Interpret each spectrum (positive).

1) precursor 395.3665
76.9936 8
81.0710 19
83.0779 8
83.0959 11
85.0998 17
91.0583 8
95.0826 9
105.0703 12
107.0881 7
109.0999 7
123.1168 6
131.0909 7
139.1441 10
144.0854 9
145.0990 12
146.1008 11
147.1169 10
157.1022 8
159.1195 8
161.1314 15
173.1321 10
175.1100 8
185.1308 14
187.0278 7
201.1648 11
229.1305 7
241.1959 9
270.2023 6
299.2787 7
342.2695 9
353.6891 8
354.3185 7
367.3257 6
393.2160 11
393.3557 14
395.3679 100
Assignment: Ion formula probably C29H47+. It comes off at 471 s.

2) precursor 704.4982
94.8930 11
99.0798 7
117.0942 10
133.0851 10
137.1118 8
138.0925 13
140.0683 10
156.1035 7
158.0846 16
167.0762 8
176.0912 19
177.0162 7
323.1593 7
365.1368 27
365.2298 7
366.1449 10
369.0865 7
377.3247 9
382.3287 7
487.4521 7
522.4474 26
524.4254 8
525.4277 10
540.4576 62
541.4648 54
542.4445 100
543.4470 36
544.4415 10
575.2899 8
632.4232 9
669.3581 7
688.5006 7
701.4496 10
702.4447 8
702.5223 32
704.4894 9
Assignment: Precursor loses C6H10O5 to 542.4445. It comes off at 472 s.

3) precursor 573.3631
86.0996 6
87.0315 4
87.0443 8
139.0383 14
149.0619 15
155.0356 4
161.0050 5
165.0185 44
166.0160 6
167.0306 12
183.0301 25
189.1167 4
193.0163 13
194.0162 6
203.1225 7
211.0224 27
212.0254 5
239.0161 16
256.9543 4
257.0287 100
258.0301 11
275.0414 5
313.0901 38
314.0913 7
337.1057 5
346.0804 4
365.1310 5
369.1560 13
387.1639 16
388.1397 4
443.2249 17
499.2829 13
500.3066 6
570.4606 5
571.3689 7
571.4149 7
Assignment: Ion C30H53O10+, likely [M+H]+ of C30H52O10; structure open. It comes off at 472 s.
Peak formulas, by exact mass: 87.0443 C4H7O2+ | 139.0383 C7H7O3+ | 165.0185 C8H5O4+ | 211.0224 C9H7O6+ | 257.0287 C10H9O8+ | 313.0901 C14H17O8+ | 387.1639 C18H27O9+ loss of C12H26O | 443.2249 C22H35O9+ loss of C8H18O

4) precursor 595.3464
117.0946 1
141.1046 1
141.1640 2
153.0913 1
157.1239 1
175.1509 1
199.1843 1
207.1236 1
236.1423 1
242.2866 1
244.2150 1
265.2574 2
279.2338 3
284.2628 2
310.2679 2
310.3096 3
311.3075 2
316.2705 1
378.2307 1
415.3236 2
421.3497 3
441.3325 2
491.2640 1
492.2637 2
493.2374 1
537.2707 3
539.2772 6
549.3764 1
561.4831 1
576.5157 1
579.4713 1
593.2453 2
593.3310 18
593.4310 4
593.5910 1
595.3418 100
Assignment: Ion formula probably C30H52NaO10+. This ion alone may not settle the call. It comes off at 473 s.

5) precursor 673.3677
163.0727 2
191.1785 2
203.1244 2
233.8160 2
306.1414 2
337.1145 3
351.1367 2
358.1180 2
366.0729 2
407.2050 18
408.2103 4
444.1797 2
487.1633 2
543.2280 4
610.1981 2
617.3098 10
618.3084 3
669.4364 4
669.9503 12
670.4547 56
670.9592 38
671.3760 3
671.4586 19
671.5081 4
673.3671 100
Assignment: Ion formula probably C39H54NaO8+. This ion alone may not settle the call. It comes off at 475 s.

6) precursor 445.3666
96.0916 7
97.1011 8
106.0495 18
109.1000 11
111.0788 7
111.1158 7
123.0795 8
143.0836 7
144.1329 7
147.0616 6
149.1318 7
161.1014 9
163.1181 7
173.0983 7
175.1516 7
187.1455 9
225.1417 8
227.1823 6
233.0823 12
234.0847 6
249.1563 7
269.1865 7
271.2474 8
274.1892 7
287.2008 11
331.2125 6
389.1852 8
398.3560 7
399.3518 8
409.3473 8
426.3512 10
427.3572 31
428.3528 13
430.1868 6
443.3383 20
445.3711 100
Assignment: Precursor loses H2O to 427.3572. By mass alone: 149.1318 C11H17+, 111.1158 C8H15+, 106.0495 C3H8NO3+, 97.1011 C7H13+. It comes off at 475 s.

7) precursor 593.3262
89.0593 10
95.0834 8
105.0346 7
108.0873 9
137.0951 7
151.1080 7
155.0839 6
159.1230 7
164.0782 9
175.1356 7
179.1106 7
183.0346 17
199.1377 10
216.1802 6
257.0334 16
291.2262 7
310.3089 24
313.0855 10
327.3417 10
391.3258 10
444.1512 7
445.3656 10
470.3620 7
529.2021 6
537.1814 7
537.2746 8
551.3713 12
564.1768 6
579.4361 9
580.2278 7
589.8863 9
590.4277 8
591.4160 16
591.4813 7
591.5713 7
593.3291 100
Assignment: By mass alone: 159.1230 C6H15N4O+, 89.0593 C4H9O2+. Possible markers: 89.0593 (polyethylene glycol unit). It comes off at 475 s.

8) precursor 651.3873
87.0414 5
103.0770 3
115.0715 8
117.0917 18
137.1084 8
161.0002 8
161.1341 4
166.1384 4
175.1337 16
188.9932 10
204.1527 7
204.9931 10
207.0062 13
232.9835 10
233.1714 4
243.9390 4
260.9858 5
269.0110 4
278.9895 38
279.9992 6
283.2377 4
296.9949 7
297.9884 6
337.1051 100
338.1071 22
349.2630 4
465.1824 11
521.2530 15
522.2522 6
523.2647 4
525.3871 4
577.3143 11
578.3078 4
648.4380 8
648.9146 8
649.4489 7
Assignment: Ion formula probably C39H55O8+. This scan alone may not settle the call. It comes off at 475 s.
Peak formulas, by exact mass: 117.0917 C6H13O2+ | 175.1337 C9H19O3+ | 337.1051 C20H17O5+ | 521.2530 C31H37O7+ loss of C8H18O | 577.3143 C35H45O7+ loss of C4H10O

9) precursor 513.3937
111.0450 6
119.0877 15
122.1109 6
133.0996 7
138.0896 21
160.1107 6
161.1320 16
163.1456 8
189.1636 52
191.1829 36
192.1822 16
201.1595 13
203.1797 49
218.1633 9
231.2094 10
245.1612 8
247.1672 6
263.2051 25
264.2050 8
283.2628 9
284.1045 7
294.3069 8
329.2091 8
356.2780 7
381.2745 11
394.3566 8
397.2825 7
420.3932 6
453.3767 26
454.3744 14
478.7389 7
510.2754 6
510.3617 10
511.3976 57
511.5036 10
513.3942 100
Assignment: The ion is C33H53O4+. It comes off at 477 s.

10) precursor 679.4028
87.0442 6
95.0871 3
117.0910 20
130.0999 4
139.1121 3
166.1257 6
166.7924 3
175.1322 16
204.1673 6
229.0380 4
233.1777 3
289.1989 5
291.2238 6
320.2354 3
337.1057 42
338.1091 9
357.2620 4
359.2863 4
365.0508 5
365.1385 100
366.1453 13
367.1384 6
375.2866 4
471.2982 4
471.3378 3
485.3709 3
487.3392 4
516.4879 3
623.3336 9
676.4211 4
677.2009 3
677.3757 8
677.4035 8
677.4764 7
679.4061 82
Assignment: Ion formula probably C37H59O11+. This scan alone may not settle the call. It comes off at 477 s.
Peak formulas, by exact mass: 87.0442 C4H7O2+ | 117.0910 C6H13O2+ | 175.1322 C9H19O3+ | 289.1989 C15H29O5+ | 337.1057 C20H17O5+ | 365.0508 C16H13O10+ | 365.1385 C22H21O5+ | 366.1453 C22H22O5+• | 367.1384 C18H23O8+ | 679.4061 C37H59O11+ precursor

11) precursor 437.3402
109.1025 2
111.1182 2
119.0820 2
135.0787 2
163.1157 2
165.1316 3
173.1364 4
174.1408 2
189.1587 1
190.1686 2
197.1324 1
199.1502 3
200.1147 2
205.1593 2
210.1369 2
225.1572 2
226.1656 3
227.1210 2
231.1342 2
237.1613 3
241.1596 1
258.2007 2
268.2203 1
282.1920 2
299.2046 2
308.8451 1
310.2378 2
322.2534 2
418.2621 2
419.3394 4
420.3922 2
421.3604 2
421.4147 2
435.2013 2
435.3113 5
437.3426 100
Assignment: Ion formula probably C30H45O2+. This scan alone may not settle the call. It comes off at 479 s.

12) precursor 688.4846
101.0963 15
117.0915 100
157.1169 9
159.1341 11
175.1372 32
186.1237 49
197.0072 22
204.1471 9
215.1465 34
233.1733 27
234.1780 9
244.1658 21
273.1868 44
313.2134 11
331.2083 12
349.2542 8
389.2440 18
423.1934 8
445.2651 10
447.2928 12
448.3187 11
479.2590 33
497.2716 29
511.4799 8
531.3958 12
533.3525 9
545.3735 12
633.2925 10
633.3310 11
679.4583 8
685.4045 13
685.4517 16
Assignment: By mass alone: 117.0915 C6H13O2+, 101.0963 C6H13O+. It comes off at 480 s.

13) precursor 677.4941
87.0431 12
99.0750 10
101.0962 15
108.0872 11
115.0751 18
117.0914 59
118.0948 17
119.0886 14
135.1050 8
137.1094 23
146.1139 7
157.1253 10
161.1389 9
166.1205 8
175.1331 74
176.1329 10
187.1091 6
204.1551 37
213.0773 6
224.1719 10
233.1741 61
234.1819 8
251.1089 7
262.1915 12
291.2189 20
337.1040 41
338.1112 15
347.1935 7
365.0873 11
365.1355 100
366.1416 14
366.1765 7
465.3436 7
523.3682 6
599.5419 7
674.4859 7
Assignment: Ion formula probably C40H69O8+. This scan alone may not settle the call. It comes off at 481 s.

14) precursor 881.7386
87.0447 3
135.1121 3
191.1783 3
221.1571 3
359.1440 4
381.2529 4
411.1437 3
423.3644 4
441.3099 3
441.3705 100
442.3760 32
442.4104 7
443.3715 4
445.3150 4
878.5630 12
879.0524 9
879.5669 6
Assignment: Ion formula probably C60H97O4+. This scan alone may not settle the call. It comes off at 482 s.
Peak formulas, by exact mass: 441.3705 C30H49O2+

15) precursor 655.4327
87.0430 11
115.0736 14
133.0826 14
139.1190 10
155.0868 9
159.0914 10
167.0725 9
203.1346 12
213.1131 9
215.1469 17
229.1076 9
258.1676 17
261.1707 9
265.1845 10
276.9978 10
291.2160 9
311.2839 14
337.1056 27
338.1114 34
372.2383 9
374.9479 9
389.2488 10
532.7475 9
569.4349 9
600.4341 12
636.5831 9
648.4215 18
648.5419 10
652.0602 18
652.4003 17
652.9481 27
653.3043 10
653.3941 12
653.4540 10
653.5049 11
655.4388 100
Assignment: By mass alone: 159.0914 C10H11N2+, 87.0430 C4H7O2+. Possible markers: 159.0914 (tryptophan immonium). It comes off at 483 s.

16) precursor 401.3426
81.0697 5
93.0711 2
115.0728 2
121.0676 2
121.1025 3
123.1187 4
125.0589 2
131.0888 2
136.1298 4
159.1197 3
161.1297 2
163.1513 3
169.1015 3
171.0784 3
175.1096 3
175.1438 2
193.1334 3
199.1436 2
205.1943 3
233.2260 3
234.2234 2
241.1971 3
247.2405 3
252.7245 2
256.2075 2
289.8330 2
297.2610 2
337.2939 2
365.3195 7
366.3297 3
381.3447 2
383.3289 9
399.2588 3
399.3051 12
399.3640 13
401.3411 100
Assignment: Ion formula probably C27H45O2+. It comes off at 485 s.

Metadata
Sample origin: Homo sapiens
MS platform: maXis
Preparation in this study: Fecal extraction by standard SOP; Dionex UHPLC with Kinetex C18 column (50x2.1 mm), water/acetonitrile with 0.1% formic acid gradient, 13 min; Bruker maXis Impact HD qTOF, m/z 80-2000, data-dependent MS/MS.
Material: feces
Project: Danone fermentation study
Repository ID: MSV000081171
